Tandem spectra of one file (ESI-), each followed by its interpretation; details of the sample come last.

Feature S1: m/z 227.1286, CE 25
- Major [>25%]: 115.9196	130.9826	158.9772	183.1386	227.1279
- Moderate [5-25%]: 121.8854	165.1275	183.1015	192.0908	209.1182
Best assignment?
The ion is C12H19O4-. The spectrum may be mixed. Eluted at 14.5 min.

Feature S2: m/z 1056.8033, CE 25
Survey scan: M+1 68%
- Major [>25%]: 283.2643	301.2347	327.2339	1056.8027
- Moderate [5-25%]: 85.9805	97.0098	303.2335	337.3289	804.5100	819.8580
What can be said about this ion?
Likely formula C63H112NO9P ([M-H]-, ion C63H111NO9P-). A better scan would help confirm this. Eluted at 14.5 min.
Assigned peaks: 283.2643 = C18H35O2- | 303.2335 = C20H31O2- | 1056.8027 = C63H111NO9P- precursor
Chance of each structure for C63H112NO9P [M-H]-: CCC=CCC=CCC=CCC=CCC=CCC=CCCC(=O)OC(COC(=O)CCCCCCCCCCCCCCCCC)COP(=O)(O)OCCNC(=O)CCCCCCCCCCCCCCCCC (18%) | CCC=CCC=CCC=CCC=CCC=CCC=CCCC(=O)OCC(COP(=O)(O)OCCNC(=O)CCCCCCCCCCCCCCCCC)OC(=O)CCCCCCCCCCCCCCCCC (8%) | CCC=CCC=CCC=CCC=CCC=CCC=CCCC(=O)OCC(COP(=O)(O)OCCNC(=O)CCCCCCC)OC(=O)CCCCCCCCCCCCCCCCCCCCCCCCCCC (4%) | CCC=CCC=CCC=CCC=CCC=CCC=CCCC(=O)OC(COC(=O)CCCCCCCCCCCCCCCCCCCCC)COP(=O)(O)OCCNC(=O)CCCCCCCCCCCCC (3%) | CCC=CCC=CCC=CCC=CCC=CCC=CCCC(=O)OC(COC(=O)CCCCCCCCCCCCCCCCCCC)COP(=O)(O)OCCNC(=O)CCCCCCCCCCCCCCC (3%) | none of these (64%)

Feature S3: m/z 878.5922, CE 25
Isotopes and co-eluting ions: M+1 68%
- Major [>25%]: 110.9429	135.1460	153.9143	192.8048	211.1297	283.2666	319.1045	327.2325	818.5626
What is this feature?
Tentatively the lipid PC 40:6 (C48H84NO8P, [M+HCOO]-). Eluted at 14.5 min.

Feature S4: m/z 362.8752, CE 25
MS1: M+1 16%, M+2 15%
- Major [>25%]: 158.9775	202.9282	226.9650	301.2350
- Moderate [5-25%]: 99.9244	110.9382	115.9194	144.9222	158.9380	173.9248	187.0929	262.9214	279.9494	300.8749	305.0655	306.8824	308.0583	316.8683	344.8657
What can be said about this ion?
Reads as inorganic or metal-containing ion. Eluted at 14.5 min.

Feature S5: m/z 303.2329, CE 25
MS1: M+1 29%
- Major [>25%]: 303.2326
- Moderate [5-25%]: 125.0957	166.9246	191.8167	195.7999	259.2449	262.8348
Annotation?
Best ion formula, uncertain: C20H31O2-. A better scan would help confirm this. Eluted at 14.5 min.

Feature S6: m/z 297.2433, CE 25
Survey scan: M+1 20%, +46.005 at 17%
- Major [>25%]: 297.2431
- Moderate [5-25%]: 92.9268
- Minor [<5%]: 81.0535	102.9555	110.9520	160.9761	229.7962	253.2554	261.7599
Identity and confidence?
Best ion formula, uncertain: C18H33O3-. A better scan would help confirm this. Eluted at 14.6 min.

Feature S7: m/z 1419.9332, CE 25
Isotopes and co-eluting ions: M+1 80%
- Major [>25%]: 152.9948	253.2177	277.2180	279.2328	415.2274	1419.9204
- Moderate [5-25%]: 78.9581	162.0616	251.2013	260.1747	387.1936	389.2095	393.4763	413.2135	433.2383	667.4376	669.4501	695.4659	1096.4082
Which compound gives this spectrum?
Best ion formula, uncertain: C79H137O17P2-. Class: Glycerophospholipids. Eluted at 14.6 min.
Assigned peaks: 78.9581 = O3P- | 152.9948 = C3H6O5P- | 251.2013 = C16H27O2- | 253.2177 = C16H29O2- | 277.2180 = C18H29O2- | 279.2328 = C18H31O2- | 387.1936 = C19H32O6P- | 389.2095 = C19H34O6P- | 415.2274 = C28H31O3- | 433.2383 = C28H33O4- | 1419.9204 = C79H137O17P2- precursor

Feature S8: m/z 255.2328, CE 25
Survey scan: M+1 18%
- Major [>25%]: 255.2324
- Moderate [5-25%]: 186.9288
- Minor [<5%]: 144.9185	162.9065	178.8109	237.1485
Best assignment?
Best ion formula, uncertain: C16H31O2-. May be an in-source fragment. Eluted at 14.6 min.

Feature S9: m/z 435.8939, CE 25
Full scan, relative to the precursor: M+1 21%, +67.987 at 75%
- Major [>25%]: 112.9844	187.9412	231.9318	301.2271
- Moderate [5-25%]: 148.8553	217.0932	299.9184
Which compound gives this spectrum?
Reads as inorganic or metal-containing ion. Eluted at 14.6 min.

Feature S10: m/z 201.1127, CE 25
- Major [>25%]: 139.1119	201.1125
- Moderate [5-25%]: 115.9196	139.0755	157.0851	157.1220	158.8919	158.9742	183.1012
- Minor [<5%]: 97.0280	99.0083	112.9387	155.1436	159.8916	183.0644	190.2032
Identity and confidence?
Losses from the precursor: H2O to 183.1012. No formula scored well. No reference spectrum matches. The spectrum may be mixed. Eluted at 14.6 min.

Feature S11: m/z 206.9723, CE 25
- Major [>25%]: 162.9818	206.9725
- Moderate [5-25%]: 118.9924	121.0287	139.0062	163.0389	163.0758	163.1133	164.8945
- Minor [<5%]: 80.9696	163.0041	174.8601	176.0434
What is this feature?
Reads as inorganic or metal-containing ion. The spectrum may be mixed. Eluted at 14.6 min.

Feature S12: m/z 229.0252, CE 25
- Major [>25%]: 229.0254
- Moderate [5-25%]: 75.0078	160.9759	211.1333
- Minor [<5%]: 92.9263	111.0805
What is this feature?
Reads as inorganic or metal-containing ion. A better scan would help confirm this. The spectrum may be mixed. Eluted at 14.6 min.

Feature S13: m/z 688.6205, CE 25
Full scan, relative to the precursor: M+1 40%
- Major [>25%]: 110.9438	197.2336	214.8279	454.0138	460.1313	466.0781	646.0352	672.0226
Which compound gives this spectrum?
Best ion formula, uncertain: C42H83NNaO4-. Another ion of the same compound would help confirm this. Some main peaks are unassigned, so the spectrum may be mixed. Eluted at 14.6 min.

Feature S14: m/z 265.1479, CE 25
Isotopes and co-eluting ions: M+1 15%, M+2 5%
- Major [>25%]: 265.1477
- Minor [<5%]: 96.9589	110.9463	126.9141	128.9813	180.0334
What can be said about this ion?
Best ion formula, uncertain: C12H25O4S-. Eluted at 14.6 min.

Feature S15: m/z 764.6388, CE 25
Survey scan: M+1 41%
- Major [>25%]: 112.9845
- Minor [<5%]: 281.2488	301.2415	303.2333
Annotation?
Best ion formula, uncertain: C44H87NNaO7-. Another ion of the same compound would help confirm this. Eluted at 14.7 min.
Assigned peaks: 112.9845 = C2H2NaO4- | 303.2333 = C20H31O2-

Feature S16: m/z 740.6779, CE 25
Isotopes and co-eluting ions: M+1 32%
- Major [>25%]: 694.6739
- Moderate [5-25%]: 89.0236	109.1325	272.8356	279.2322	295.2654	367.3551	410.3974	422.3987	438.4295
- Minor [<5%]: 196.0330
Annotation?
The ion is C45H90NO6-. Eluted at 14.7 min.

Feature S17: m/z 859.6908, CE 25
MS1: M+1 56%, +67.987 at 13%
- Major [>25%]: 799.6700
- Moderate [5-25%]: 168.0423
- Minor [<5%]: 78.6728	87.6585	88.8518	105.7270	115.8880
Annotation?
Likely formula C46H93N2O6P ([M+CH3COO]-, ion C48H96N2O8P-). Class: Organic phosphoric acids and derivatives. Eluted at 14.7 min.
Assigned peaks: 168.0423 = C4H11NO4P- | 799.6700 = C46H92N2O6P- (loss of C2H4O2)

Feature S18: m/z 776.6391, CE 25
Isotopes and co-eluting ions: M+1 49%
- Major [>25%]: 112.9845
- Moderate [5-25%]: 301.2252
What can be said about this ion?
Likely the lipid Cer 43:1;O2 (C43H85NO3, [M+CF3COO]-). Another ion of the same compound would help confirm this. Eluted at 14.8 min.
Assigned peaks: 112.9845 = C2F3O2-

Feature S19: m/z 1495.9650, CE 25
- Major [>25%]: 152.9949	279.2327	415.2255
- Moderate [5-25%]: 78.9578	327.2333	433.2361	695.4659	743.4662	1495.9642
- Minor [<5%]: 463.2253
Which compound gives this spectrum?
Likely formula C85H142O17P2 ([M-H]-, ion C85H141O17P2-). Class: Glycerophospholipids. Eluted at 14.8 min.
Assigned peaks: 152.9949 = C3H6O5P- | 279.2327 = C18H31O2- | 327.2333 = C22H31O2- | 415.2255 = C21H36O6P- | 433.2361 = C21H38O7P- | 1495.9642 = C85H141O17P2- precursor

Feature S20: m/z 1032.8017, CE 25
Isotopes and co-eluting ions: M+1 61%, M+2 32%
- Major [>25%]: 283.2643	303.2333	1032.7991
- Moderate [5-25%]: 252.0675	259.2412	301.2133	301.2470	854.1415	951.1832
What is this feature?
Likely formula C61H112NO9P ([M-H]-, ion C61H111NO9P-). Class: Glycerophospholipids. Eluted at 14.8 min.
Assigned peaks: 283.2643 = C18H35O2- | 303.2333 = C20H31O2- | 1032.7991 = C61H111NO9P- precursor
Chance of each structure for C61H112NO9P [M-H]-: CCC=CCC=CCC=CCC=CCCCCCCC(=O)OC(COC(=O)CCCCCCCCCCCCCCCCC)COP(=O)(O)OCCNC(=O)CCCCCCCCCCCCCCCCC (30%) | CCC=CCC=CCC=CCC=CCCCCCCC(=O)OC(COC(=O)CCCCCCCCCCCCCCCCCCC)COP(=O)(O)OCCNC(=O)CCCCCCCCCCCCCCC (5%) | none of these (65%)

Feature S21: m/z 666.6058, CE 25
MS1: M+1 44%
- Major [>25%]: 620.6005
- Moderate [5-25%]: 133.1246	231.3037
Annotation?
The ion is C41H80NO5-. A better scan would help confirm this. Eluted at 14.8 min.

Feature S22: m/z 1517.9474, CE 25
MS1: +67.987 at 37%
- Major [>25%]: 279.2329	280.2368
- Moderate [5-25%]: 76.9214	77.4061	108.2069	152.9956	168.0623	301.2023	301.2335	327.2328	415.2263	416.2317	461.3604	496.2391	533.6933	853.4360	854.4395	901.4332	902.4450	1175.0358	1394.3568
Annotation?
Likely the lipid CL 76:12 (C85H142O17P2, [M+Na-2H]-). Another ion of the same compound would help confirm this. Eluted at 14.8 min.
Assigned peaks: 279.2329 = C18H31O2- | 301.2023 = C16H29O5- | 327.2328 = C22H31O2- | 461.3604 = C27H50NaO4-

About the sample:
Organism or sample type: Mus musculus
MS platform: Thermo Q Exactive Plus Orbitrap
Method: negative mode, reversed phase C18
Material: liver
Genotype: wild type
Treatment: 24 h fasting, no NAC
Sample: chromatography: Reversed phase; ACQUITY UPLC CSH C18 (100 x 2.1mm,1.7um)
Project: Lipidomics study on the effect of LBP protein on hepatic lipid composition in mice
